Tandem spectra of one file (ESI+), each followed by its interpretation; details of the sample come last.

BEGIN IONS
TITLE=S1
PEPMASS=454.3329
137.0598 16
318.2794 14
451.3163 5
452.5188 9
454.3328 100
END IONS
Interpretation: C29H44NO3+; most likely C29H43NO3 as [M+H]+. No structure assigned. Confidence 0.77. tR 514 s.
Possible structures for C29H43NO3 [M+H]+ (probability): CCCCCC=CCC=CCC=CCC=CCCCC(=O)N(C)Cc1ccc(O)c(OC)c1 (0.12); CCCCCCC=CCC=CCC=CCC=CCCCC(=O)NCc1ccc(O)c(OC)c1 (in silico) (0.10); not listed (0.78)
Annotated peaks: 454.3328 C29H44NO3+ (precursor); 318.2794 C21H36NO+; 137.0598 C8H9O2+

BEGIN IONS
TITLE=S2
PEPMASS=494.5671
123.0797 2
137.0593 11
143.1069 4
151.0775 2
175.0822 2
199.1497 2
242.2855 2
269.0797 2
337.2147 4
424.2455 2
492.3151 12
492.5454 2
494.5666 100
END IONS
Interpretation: Best ion formula, uncertain: C34H72N+. tR 514 s.

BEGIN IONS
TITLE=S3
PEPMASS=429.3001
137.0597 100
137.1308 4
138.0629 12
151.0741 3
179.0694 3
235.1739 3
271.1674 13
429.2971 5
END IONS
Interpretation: Best ion formula, uncertain: C27H41O4+. Confidence 0.80. tR 524 s.
Annotated peaks: 429.2971 C27H41O4+ (precursor); 137.0597 C8H9O2+

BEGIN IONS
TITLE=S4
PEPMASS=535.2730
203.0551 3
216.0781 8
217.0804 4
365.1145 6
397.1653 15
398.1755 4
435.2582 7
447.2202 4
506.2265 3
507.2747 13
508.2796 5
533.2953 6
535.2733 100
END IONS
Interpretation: Likely siloxane background ion. This scan alone may not settle the call. Confidence 0.93. tR 540 s.

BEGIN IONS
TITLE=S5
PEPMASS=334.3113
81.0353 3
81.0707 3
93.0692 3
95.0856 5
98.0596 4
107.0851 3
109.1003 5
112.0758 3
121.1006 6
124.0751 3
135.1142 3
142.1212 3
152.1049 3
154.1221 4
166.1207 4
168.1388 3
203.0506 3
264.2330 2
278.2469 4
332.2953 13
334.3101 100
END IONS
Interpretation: Ion formula C22H40NO+; adduct and structure open. Confidence 1.00. tR 545 s.
Annotated peaks: 334.3101 C22H40NO+ (precursor); 278.2469 C18H32NO+ (loss of C4H8); 264.2330 C17H30NO+ (loss of C5H10); 168.1388 C10H18NO+; 154.1221 C9H16NO+; 124.0751 C7H10NO+; 121.1006 C9H13+; 112.0758 C6H10NO+; 109.1003 C8H13+; 107.0851 C8H11+; 98.0596 C5H8NO+; 95.0856 C7H11+; 93.0692 C7H9+; 81.0707 C6H9+

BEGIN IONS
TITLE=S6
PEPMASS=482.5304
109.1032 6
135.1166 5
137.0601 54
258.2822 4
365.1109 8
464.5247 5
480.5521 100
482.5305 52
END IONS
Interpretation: Likely inorganic or metal-containing ion. Confidence 0.80. tR 560 s.

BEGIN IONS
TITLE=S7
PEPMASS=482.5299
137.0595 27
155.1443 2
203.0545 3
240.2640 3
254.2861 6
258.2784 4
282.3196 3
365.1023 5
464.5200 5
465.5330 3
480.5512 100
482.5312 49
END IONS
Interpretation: Likely inorganic or metal-containing ion. Confidence 0.80. tR 592 s.

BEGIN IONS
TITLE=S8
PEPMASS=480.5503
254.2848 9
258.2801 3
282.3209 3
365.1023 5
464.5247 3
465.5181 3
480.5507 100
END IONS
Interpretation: Best ion formula, uncertain: C33H70N+. This scan alone may not settle the call. tR 611 s.

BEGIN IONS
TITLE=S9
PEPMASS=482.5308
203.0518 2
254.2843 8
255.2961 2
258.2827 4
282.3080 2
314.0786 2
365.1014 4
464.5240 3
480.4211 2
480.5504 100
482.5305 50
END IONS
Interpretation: Likely inorganic or metal-containing ion. Confidence 0.80. tR 643 s.

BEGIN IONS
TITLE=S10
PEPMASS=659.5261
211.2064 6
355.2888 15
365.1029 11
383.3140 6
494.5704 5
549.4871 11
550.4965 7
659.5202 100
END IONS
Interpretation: Best ion formula, uncertain: C39H72NaO6+. This scan alone may not settle the call. tR 649 s.

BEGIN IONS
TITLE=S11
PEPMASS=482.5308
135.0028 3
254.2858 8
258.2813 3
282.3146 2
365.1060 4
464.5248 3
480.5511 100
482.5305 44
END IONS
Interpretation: Likely inorganic or metal-containing ion. Confidence 0.80. tR 705 s.

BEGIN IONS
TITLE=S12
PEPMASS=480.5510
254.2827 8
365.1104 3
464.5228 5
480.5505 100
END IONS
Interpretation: Best ion formula, uncertain: C33H70N+. This scan alone may not settle the call. tR 714 s.

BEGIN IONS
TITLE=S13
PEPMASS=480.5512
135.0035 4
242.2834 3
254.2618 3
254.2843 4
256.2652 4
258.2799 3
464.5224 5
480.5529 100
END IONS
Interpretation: Best ion formula, uncertain: C33H70N+. This scan alone may not settle the call. tR 746 s.

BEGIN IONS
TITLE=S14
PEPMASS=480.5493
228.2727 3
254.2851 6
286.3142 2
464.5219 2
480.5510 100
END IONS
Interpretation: Best ion formula, uncertain: C33H70N+. This scan alone may not settle the call. tR 776 s.

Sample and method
Source given for the study: food metagenome
MS platform: maXis
Study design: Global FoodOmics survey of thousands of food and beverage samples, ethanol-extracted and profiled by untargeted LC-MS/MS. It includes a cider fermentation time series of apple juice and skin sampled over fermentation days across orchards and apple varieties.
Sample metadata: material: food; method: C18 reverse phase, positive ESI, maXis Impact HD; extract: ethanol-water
Project: GFOP - Food - Plate1-26;28
Keywords: Food, Global FoodOmics, GFOP, Beverage
